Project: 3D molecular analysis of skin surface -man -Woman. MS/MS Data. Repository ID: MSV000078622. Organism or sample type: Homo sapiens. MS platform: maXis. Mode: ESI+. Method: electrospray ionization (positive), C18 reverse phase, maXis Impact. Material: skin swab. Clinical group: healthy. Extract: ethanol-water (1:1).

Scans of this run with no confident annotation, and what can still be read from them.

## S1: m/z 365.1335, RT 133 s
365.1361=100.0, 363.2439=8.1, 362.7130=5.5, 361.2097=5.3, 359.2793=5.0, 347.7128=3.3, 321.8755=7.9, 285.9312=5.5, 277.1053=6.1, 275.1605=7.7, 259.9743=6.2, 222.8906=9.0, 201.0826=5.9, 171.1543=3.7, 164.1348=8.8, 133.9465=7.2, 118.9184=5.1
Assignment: Ion formula probably C20H22NaO5+. Another ion of the same compound would help confirm this.

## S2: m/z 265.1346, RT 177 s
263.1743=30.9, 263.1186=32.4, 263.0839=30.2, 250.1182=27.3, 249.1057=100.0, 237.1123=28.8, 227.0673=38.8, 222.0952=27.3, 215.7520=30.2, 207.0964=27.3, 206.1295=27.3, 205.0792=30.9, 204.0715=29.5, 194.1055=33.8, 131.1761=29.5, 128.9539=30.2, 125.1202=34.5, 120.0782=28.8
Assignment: Ion formula probably C17H17N2O+. Much of the strong signal is not assigned to this ion.

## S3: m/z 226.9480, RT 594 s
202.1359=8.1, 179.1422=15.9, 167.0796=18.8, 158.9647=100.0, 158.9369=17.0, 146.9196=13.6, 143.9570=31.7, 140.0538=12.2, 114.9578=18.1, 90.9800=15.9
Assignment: Likely inorganic or metal-containing ion.

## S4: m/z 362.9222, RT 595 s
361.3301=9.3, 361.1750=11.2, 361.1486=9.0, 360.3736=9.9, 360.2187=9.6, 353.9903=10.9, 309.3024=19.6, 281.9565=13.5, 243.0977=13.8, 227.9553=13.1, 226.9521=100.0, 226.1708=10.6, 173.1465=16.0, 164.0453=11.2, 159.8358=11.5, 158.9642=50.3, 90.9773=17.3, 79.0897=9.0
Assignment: Likely inorganic or metal-containing ion. This scan alone may not settle the call.
